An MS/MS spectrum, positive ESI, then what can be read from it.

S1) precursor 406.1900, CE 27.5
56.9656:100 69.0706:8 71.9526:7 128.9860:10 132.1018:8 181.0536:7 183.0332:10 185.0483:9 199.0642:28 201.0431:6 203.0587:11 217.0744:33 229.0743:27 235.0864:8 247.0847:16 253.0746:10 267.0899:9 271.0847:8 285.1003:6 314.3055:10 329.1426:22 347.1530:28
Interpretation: Low-mass fragments fit 132.1018 C6H14NO2+.
